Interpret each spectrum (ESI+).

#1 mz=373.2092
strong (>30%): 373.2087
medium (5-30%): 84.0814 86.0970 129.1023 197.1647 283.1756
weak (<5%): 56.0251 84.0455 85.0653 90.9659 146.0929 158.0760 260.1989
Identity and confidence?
Ion formula probably C16H29N4O6+. A better scan would help confirm this. tR 77 s.
Fragment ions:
84.0455 C4H6NO+
84.0814 C5H10N+
85.0653 C5H9O+
86.0970 C5H12N+
129.1023 C6H13N2O+
146.0929 C5H12N3O2+
197.1647 C11H21N2O+
373.2087 C16H29N4O6+ (precursor)

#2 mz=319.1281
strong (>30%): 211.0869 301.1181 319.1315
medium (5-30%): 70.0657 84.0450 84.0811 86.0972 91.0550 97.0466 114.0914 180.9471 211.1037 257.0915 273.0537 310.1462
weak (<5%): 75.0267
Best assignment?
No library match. Tentative formulas, best first: C16H19N2O5+ (score 0.84, explains 52%). Top candidate: [M+H]+ of C16H18N2O5. Under C16H19N2O5+: fragments: 301.1181 C16H17N2O4+, 211.0869 C13H11N2O+, 114.0914 C6H12NO+, 91.0550 C7H7+, 86.0972 C5H12N+, 84.0811 C5H10N+, 84.0450 C4H6NO+, 70.0657 C4H8N+. Mass differences fit H2O to 301.1181. tR 81 s.

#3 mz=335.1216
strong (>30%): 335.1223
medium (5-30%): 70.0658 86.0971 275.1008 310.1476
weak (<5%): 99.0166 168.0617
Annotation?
Ion formula probably C14H20N2NaO6+. Another ion of the same compound would help confirm this. tR 82 s.
Fragment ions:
70.0658 C4H8N+
86.0971 C5H12N+
275.1008 C12H16N2NaO4+
335.1223 C14H20N2NaO6+ (precursor)

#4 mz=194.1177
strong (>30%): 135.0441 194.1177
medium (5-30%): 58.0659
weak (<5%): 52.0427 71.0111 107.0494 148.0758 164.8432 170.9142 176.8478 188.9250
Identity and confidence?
[M]+ of C11H16NO2; best candidate, uncertain: (4-carboxyphenyl)methyl-trimethylazanium, C[N+](C)(C)Cc1ccc(C(=O)O)cc1. tR 91 s.
Chance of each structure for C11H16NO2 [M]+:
(4-carboxyphenyl)methyl-trimethylazanium, C[N+](C)(C)Cc1ccc(C(=O)O)cc1 0.57
(3-carboxyphenyl)methyl-trimethylazanium, C[N+](C)(C)Cc1cccc(C(=O)O)c1 0.06
none of these 0.37
Fragment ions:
58.0659 C3H8N+
107.0494 C7H7O+
135.0441 C8H7O2+
148.0758 C9H10NO+
194.1177 C11H16NO2+ (precursor)

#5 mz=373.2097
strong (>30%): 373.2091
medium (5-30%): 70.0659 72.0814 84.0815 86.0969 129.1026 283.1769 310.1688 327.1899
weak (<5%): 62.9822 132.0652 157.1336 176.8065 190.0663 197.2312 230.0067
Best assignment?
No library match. No formula scored well. Low-mass fragments fit 157.1336 C8H17N2O+, 129.1026 C6H13N2O+, 86.0969 C5H12N+, 84.0815 C5H10N+, 72.0814 C4H10N+. Often a marker: 86.0969 (leucine or isoleucine immonium), 84.0815 (lysine or pipecolate immonium); isomers are possible. tR 92 s.

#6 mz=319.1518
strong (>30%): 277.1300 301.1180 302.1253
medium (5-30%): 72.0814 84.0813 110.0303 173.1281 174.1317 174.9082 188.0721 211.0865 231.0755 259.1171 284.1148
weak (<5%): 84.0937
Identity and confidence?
Ion formula probably C14H19N6O3+. A better scan would help confirm this. tR 99 s.
Fragment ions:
72.0814 C4H10N+
84.0813 C5H10N+
231.0755 C10H9N5O2+•
277.1300 C13H17N4O3+
284.1148 C14H14N5O2+
301.1180 C14H15N5O3+•
302.1253 C14H16N5O3+

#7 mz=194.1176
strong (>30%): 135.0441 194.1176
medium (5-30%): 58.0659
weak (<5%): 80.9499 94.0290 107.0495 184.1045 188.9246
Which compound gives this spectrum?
[M]+ of C11H16NO2; best candidate, uncertain: (4-carboxyphenyl)methyl-trimethylazanium, C[N+](C)(C)Cc1ccc(C(=O)O)cc1. tR 106 s.
Chance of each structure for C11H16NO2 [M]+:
(4-carboxyphenyl)methyl-trimethylazanium, C[N+](C)(C)Cc1ccc(C(=O)O)cc1 0.58
(3-carboxyphenyl)methyl-trimethylazanium, C[N+](C)(C)Cc1cccc(C(=O)O)c1 0.06
none of these 0.36
Fragment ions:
58.0659 C3H8N+
107.0495 C7H7O+
135.0441 C8H7O2+
194.1176 C11H16NO2+ (precursor)

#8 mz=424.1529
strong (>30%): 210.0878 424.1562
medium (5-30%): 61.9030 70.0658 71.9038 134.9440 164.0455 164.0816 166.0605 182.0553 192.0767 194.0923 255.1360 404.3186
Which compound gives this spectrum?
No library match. No formula scored well. Low-mass fragments fit 164.0816 C8H10N3O+, 70.0658 C4H8N+. Often a marker: 70.0658 (proline immonium); isomers are possible. tR 107 s.

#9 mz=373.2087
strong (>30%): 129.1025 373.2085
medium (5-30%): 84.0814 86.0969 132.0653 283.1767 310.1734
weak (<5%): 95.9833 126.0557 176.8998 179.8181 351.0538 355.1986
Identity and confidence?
Ion formula probably C16H29N4O6+. A better scan would help confirm this. tR 108 s.
Fragment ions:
84.0814 C5H10N+
86.0969 C5H12N+
126.0557 C6H8NO2+
129.1025 C6H13N2O+
132.0653 C5H10NO3+
283.1767 C13H23N4O3+
355.1986 C16H27N4O5+
373.2085 C16H29N4O6+ (precursor)

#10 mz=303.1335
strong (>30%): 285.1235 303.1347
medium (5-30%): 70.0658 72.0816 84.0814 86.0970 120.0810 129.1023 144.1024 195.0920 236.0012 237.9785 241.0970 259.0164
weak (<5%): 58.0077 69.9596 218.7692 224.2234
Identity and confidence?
[M+H]+ of C16H18N2O4; best candidate, uncertain: Aspergillspin B, OCC(O)C(O)CC(O)c1nccc2c1[nH]c1ccccc12. tR 112 s.
Chance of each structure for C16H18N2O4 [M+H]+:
Aspergillspin B, OCC(O)C(O)CC(O)c1nccc2c1[nH]c1ccccc12 0.51
none of these 0.49
Fragment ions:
70.0658 C4H8N+
72.0816 C4H10N+
84.0814 C5H10N+
86.0970 C5H12N+
120.0810 C8H10N+
129.1023 C6H13N2O+
144.1024 C7H14NO2+
195.0920 C13H11N2+
241.0970 C14H13N2O2+
285.1235 C16H17N2O3+
303.1347 C16H19N2O4+ (precursor)

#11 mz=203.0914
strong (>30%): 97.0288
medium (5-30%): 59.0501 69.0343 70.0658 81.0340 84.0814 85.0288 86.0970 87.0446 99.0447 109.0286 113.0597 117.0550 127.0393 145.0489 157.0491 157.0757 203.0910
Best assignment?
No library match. No formula scored well. Low-mass fragments fit 127.0393 C6H7O3+, 117.0550 C5H9O3+, 113.0597 C6H9O2+, 99.0447 C5H7O2+, 97.0288 C5H5O2+, 87.0446 C4H7O2+, 85.0288 C4H5O2+, 84.0814 C5H10N+, 81.0340 C5H5O+, 70.0658 C4H8N+. tR 117 s.

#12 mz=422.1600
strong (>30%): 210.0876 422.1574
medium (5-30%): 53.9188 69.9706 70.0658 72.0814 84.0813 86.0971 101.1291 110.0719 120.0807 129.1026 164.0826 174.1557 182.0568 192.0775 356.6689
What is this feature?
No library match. No formula scored well. Low-mass fragments fit 129.1026 C6H13N2O+, 120.0807 C8H10N+, 110.0719 C5H8N3+, 86.0971 C5H12N+, 84.0813 C5H10N+, 72.0814 C4H10N+, 70.0658 C4H8N+. Often a marker: 110.0719 (histidine immonium), 86.0971 (leucine or isoleucine immonium), 84.0813 (lysine or pipecolate immonium); isomers are possible. tR 121 s.

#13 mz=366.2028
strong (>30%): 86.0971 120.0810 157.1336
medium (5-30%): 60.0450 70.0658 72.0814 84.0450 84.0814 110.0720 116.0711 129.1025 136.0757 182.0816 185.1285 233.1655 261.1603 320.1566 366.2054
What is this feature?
Tentatively Phe-Leu-Ser, CC(C)CC(NC(=O)C(N)Cc1ccccc1)C(=O)NC(CO)C(=O)O or a related isomer (C18H27N3O5, [M+H]+). tR 122 s.
Chance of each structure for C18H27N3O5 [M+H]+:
Phe-Ile-Ser, CCC(C)C(NC(=O)C(N)Cc1ccccc1)C(=O)NC(CO)C(=O)O 0.17
Phe-Leu-Ser, CC(C)CC(NC(=O)C(N)Cc1ccccc1)C(=O)NC(CO)C(=O)O 0.17
Leu-Phe-Ser, CC(C)CC(N)C(=O)NC(Cc1ccccc1)C(=O)NC(CO)C(=O)O 0.03
none of these 0.63
Fragment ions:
60.0450 C2H6NO+
70.0658 C4H8N+
72.0814 C4H10N+
84.0450 C4H6NO+
84.0814 C5H10N+
86.0971 C5H12N+
110.0720 C5H8N3+
116.0711 C5H10NO2+
120.0810 C8H10N+
129.1025 C6H13N2O+
136.0757 C8H10NO+
157.1336 C8H17N2O+
182.0816 C9H12NO3+
185.1285 C9H17N2O2+
233.1655 C14H21N2O+
261.1603 C15H21N2O2+
366.2054 C18H28N3O5+ (precursor)

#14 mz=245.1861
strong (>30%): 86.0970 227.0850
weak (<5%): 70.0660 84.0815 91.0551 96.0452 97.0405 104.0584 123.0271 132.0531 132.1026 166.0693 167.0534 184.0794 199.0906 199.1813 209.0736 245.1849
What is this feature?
Ion formula C12H25N2O3+; adduct and structure open. tR 132 s.

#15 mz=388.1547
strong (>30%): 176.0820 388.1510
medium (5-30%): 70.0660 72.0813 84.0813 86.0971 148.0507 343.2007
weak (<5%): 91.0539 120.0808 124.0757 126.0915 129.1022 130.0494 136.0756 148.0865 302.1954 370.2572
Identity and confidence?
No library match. No formula scored well. Low-mass fragments fit 86.0971 C5H12N+, 84.0813 C5H10N+, 72.0813 C4H10N+. Often a marker: 86.0971 (leucine or isoleucine immonium); isomers are possible. tR 169 s.

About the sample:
Source: Homo sapiens
Instrument: Q Exactive
Study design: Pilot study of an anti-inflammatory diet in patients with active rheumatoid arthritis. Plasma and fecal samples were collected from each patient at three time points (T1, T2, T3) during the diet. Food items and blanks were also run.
Clinical group: rheumatoid arthritis
Method: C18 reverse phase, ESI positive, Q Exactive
Treatment: anti-inflammatory diet
Extract: methanol-water (1:1)
Time: visit T1
Material: feces
Title: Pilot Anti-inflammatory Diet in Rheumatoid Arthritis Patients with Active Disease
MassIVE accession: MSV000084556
